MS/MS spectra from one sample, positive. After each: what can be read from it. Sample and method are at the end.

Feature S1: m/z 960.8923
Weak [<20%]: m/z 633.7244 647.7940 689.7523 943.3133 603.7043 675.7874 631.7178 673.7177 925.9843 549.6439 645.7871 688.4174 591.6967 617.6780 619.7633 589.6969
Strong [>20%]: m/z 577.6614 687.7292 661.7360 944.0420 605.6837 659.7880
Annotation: Assigned ions: 633.7244 C45H93+, 577.6614 C41H85+. Best ion formula, uncertain: C61H118NO6+. RT = 1827 s

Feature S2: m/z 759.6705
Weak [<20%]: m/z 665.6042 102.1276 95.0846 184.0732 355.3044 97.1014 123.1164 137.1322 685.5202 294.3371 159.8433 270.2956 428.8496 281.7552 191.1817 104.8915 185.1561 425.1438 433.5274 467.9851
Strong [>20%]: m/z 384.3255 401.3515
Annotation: Low-mass fragments fit 102.1276 C6H16N+, 97.1014 C7H13+, 95.0846 C7H11+. RT = 1842 s

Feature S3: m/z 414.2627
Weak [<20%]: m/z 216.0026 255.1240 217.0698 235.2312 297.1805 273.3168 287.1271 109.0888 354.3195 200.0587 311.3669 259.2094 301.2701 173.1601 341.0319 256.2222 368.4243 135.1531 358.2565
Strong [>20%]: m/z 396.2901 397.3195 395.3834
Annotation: The ion is C25H36NO4+. A better scan would help confirm this. Much of the strong signal is not assigned to this ion. RT = 1822 s

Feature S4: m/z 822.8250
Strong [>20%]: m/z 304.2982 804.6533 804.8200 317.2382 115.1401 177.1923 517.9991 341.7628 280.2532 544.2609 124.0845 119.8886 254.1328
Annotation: Likely the lipid Cer 53:0;O3 (C53H107NO4, [M+H]+). RT = 1836 s

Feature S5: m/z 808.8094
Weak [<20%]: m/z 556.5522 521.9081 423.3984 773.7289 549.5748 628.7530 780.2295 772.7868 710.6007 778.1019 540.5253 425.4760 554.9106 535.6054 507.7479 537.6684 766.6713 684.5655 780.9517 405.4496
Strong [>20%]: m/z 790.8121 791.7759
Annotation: Best ion formula, uncertain: C52H106NO4+. A better scan would help confirm this. RT = 1820 s

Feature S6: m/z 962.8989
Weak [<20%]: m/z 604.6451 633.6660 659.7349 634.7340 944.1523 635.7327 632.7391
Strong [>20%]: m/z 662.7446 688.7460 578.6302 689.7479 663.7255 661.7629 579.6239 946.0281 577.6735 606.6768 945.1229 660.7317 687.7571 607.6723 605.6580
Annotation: The ion is C61H118NO6+. What was isolated is the M+2 isotope of that ion. RT = 1832 s

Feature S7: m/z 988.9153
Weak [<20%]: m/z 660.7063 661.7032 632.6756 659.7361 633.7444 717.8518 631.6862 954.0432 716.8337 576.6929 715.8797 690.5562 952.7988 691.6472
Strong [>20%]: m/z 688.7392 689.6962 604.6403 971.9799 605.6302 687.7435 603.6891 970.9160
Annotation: Best ion formula, uncertain: C63H120NO6+. What was isolated is the M+2 isotope of that ion. RT = 1827 s

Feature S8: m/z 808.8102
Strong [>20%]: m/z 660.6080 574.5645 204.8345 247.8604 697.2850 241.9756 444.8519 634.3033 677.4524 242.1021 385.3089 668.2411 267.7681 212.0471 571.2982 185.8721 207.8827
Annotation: Best ion formula, uncertain: C52H106NO4+. A better scan would help confirm this. RT = 1828 s

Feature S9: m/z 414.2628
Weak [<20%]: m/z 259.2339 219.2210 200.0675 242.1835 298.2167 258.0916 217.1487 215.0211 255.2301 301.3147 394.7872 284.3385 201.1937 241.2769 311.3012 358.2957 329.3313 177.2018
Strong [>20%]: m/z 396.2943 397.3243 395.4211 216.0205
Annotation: The ion is C25H36NO4+. A better scan would help confirm this. Much of the strong signal is not assigned to this ion. RT = 1832 s

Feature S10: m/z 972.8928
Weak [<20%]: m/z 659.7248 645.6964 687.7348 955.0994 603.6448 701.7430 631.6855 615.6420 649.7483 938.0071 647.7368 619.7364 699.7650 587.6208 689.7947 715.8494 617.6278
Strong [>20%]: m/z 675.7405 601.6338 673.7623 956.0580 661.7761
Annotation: Best ion formula, uncertain: C62H118NO6+. RT = 1823 s

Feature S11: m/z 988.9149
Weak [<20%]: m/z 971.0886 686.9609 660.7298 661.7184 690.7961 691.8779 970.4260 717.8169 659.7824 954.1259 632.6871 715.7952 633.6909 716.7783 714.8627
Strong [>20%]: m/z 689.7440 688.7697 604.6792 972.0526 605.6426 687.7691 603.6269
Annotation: Best ion formula, uncertain: C63H120NO6+. What was isolated is the M+2 isotope of that ion. RT = 1836 s

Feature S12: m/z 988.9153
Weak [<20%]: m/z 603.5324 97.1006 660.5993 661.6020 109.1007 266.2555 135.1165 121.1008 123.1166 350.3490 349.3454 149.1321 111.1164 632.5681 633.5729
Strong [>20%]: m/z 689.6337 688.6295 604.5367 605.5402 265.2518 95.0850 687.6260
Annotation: Best ion formula, uncertain: C63H120NO6+. What was isolated is the M+2 isotope of that ion. RT = 1827 s

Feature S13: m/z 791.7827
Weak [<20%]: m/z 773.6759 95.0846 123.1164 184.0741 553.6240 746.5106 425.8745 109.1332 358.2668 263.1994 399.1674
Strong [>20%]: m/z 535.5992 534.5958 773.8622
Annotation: Best ion formula, uncertain: C52H103O4+. This ion alone may not settle the call. RT = 1825 s

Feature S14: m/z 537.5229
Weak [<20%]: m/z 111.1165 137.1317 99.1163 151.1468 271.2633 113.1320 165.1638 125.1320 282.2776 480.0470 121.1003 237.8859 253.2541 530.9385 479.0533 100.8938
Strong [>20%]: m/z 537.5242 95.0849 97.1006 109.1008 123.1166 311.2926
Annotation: Low-mass fragments fit 109.1008 C8H13+, 97.1006 C7H13+, 95.0849 C7H11+. Candidate ion formulas, none certain: C35H69O3+ (score 0.86, explains 77%). Top candidate: [M+H]+ of C35H68O3. RT = 1827 s

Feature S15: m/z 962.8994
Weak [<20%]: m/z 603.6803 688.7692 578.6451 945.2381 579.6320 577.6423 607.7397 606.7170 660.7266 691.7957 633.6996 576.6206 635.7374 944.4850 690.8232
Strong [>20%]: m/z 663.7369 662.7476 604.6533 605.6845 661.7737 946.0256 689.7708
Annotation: Best ion formula, uncertain: C61H118NO6+. What was isolated is the M+2 isotope of that ion. RT = 1840 s

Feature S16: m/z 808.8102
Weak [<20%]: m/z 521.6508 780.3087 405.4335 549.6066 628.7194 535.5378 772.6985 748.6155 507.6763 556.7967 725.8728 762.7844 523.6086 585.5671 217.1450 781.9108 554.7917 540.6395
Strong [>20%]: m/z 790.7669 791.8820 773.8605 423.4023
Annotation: Best ion formula, uncertain: C52H106NO4+. A better scan would help confirm this. RT = 1829 s

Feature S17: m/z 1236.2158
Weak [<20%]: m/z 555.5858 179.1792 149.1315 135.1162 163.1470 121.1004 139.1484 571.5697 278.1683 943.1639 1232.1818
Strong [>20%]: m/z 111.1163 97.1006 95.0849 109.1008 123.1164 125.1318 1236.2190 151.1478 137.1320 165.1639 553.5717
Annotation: Low-mass fragments fit 111.1163 C8H15+, 97.1006 C7H13+, 95.0849 C7H11+. RT = 1838 s

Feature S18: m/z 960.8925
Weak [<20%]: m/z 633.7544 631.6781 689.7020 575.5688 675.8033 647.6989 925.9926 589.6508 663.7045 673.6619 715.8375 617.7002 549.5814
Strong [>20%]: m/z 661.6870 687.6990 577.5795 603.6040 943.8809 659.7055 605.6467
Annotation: Best ion formula, uncertain: C61H118NO6+. Confidence 0.76. RT = 1836 s

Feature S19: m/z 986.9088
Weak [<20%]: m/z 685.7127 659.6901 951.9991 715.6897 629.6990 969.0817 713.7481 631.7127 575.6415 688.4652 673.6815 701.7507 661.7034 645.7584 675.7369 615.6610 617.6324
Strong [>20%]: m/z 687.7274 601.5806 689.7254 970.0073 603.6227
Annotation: Best ion formula, uncertain: C63H120NO6+. RT = 1842 s

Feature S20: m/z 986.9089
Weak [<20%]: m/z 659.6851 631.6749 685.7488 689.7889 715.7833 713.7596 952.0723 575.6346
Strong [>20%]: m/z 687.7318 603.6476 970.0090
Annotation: Best ion formula, uncertain: C63H120NO6+. A better scan would help confirm this. RT = 1833 s

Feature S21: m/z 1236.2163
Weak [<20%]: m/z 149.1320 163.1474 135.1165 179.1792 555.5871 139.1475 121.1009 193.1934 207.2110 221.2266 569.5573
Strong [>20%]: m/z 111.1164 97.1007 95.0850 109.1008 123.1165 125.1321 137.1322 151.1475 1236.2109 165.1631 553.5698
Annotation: Low-mass fragments fit 111.1164 C8H15+, 97.1007 C7H13+, 95.0850 C7H11+. RT = 1830 s

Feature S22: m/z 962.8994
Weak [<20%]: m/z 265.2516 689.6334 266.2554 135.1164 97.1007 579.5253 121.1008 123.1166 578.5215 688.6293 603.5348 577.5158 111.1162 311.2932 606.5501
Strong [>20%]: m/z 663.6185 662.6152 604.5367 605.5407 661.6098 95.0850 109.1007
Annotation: Best ion formula, uncertain: C61H118NO6+. What was isolated is the M+2 isotope of that ion. RT = 1840 s

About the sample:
Source given for the study: soil microbial community
MS platform: LTQ Orbitrap Velos Pro
Time: 20 min after wet-up
Material: arid grassland soil
Method: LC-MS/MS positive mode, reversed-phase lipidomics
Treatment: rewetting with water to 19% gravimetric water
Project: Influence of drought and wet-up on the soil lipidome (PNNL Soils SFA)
